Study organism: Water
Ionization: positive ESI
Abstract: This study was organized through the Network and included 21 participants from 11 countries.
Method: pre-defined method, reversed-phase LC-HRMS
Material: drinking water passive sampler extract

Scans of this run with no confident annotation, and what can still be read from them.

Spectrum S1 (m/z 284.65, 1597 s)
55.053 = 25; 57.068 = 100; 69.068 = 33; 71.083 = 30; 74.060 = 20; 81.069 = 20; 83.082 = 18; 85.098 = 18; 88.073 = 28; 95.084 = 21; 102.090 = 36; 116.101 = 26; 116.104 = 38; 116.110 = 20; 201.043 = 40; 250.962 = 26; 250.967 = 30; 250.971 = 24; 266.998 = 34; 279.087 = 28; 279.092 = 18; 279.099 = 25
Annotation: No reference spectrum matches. No formula scored well. Low-mass fragments fit 74.060 C3H8NO+.

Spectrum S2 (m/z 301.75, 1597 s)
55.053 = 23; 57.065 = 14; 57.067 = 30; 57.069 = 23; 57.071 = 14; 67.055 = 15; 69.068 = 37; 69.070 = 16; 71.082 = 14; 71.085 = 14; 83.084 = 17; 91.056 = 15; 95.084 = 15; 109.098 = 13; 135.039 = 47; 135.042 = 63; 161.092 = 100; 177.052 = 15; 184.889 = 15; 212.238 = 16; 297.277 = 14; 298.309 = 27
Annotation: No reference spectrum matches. No formula scored well. Low-mass fragments fit 69.070 C5H9+.

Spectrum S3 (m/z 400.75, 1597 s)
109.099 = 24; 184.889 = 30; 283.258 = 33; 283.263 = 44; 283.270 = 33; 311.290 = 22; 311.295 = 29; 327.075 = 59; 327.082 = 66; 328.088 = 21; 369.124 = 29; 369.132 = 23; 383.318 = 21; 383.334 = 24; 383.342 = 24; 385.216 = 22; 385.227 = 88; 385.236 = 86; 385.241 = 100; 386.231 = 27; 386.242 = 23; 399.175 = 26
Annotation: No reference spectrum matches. No formula scored well.

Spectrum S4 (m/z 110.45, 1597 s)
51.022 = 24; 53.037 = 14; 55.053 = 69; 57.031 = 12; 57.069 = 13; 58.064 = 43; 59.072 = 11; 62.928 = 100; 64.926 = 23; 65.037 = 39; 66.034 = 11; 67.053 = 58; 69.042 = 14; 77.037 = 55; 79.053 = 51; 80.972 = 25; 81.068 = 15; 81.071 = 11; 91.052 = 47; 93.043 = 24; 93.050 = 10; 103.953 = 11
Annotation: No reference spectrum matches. No formula scored well.

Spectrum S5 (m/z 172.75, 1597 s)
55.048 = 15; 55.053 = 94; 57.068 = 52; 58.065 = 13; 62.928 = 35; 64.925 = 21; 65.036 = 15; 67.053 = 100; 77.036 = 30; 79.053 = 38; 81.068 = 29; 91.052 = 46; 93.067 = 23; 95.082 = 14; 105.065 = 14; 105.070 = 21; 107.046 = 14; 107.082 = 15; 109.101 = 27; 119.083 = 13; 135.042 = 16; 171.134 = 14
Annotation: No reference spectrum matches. No formula scored well.

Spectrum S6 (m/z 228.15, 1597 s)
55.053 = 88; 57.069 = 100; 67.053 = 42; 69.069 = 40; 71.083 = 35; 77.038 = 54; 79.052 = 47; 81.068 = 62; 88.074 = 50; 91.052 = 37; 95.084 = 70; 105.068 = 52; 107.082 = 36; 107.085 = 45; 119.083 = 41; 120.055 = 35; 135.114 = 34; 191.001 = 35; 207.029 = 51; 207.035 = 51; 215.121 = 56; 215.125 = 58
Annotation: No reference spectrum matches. No formula scored well. Low-mass fragments fit 107.085 C8H11+.

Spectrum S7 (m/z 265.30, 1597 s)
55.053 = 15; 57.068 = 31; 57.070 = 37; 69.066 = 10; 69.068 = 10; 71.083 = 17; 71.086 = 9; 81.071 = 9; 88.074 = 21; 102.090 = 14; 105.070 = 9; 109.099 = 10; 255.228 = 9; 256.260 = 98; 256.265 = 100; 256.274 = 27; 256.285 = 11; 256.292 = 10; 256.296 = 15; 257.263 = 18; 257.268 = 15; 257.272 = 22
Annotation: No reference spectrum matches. No formula scored well. Low-mass fragments fit 57.070 C4H9+.

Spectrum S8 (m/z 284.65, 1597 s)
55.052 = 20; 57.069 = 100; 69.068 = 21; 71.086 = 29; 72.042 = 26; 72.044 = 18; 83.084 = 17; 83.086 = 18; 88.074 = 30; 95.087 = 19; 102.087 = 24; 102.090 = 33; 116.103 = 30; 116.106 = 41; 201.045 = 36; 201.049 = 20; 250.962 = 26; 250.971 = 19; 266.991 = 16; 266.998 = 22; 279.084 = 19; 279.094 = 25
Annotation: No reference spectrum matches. No formula scored well. Low-mass fragments fit 72.044 C3H6NO+, 71.086 C5H11+.

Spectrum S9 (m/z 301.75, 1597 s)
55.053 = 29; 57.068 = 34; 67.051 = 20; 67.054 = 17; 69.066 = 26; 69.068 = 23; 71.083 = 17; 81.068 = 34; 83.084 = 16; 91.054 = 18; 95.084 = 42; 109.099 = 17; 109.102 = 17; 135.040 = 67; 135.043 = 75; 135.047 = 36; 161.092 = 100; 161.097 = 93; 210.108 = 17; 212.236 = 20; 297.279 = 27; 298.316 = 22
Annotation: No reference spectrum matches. No formula scored well. Low-mass fragments fit 67.054 C5H7+.

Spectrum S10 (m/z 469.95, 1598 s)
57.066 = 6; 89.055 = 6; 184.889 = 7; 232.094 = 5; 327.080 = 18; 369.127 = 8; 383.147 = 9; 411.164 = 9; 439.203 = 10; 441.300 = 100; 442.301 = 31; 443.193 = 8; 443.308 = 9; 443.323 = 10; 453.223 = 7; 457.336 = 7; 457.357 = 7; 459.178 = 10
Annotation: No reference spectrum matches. No formula scored well.

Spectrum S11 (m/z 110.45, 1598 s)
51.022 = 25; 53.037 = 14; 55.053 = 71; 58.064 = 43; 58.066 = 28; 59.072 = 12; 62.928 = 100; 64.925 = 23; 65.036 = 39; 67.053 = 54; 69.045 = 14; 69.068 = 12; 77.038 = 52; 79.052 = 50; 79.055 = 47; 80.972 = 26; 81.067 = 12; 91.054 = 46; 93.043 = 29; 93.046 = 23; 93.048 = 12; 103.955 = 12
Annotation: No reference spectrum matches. No formula scored well.

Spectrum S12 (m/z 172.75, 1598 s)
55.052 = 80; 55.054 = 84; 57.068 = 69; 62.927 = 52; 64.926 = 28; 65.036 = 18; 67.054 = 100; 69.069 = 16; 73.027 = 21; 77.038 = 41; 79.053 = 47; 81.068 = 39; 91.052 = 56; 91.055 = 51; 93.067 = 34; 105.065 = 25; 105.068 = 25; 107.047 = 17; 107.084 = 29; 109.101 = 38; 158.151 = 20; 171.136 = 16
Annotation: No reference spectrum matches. No formula scored well.

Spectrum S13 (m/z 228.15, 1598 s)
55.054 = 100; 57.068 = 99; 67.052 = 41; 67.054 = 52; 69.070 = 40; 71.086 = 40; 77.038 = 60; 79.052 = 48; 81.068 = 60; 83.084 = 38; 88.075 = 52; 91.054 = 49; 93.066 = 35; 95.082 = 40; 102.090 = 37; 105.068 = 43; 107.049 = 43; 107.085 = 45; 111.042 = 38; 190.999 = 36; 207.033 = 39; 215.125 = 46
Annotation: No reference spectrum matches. No formula scored well. Low-mass fragments fit 107.085 C8H11+, 71.086 C5H11+, 69.070 C5H9+, 67.054 C5H7+, 55.054 C4H7+.

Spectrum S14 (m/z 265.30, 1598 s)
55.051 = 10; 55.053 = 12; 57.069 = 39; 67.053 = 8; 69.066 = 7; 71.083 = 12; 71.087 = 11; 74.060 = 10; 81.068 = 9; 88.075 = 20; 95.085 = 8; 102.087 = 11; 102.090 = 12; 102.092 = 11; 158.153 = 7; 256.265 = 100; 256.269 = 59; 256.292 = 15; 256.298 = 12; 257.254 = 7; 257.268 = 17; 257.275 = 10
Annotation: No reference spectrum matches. No formula scored well.

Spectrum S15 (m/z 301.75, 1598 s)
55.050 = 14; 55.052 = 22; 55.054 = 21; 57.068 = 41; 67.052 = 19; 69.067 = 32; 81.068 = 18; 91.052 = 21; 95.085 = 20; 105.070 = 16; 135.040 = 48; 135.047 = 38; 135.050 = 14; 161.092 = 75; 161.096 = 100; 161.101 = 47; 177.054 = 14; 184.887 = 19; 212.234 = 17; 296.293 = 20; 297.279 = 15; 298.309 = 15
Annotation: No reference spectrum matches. No formula scored well. Low-mass fragments fit 95.085 C7H11+, 55.054 C4H7+.

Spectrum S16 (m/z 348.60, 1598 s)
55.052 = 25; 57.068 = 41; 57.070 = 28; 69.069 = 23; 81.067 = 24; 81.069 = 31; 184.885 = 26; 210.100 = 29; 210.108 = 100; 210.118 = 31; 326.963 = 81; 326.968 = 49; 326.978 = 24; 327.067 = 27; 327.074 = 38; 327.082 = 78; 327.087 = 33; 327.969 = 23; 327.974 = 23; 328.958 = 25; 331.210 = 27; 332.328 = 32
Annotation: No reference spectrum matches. No formula scored well. Low-mass fragments fit 57.070 C4H9+.

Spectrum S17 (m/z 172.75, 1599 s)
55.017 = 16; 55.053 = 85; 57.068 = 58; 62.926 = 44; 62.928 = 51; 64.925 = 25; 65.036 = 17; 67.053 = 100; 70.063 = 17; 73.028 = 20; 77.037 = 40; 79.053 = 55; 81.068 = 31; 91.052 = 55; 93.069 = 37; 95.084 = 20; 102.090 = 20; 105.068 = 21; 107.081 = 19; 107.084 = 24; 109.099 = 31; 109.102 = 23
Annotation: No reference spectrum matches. No formula scored well.

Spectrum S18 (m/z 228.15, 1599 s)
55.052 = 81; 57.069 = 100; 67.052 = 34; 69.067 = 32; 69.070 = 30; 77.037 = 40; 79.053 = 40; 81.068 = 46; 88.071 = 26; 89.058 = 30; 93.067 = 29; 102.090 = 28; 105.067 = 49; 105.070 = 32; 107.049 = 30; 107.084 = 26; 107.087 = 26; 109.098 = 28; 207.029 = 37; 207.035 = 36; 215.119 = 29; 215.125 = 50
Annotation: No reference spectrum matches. No formula scored well. Low-mass fragments fit 105.070 C8H9+, 69.070 C5H9+.

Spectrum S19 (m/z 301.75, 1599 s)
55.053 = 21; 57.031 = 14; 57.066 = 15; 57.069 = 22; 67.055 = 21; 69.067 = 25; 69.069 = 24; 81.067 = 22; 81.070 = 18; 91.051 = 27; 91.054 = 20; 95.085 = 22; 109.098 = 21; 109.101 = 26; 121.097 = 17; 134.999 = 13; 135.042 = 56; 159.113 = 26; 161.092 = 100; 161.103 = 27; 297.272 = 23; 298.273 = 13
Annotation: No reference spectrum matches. No formula scored well.

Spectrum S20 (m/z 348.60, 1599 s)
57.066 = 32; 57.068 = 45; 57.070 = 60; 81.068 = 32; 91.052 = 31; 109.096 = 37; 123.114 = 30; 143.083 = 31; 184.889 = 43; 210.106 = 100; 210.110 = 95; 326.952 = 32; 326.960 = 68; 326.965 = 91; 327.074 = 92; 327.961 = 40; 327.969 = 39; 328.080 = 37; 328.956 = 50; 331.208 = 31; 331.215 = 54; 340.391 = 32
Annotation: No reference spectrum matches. No formula scored well. Low-mass fragments fit 57.070 C4H9+.

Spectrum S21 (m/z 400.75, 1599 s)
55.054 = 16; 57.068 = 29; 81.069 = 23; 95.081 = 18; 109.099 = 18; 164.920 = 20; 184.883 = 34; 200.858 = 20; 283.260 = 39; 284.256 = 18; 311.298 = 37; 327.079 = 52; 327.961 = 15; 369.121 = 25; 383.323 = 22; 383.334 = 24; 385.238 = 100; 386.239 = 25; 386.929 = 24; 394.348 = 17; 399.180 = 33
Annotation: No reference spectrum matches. No formula scored well. Low-mass fragments fit 55.054 C4H7+.

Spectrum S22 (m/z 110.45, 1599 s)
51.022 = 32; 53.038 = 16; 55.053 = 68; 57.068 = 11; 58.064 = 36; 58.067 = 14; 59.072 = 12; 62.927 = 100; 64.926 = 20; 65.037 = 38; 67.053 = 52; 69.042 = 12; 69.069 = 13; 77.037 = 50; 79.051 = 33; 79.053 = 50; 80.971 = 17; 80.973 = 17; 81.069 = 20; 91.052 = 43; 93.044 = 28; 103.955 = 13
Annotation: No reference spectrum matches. No formula scored well.
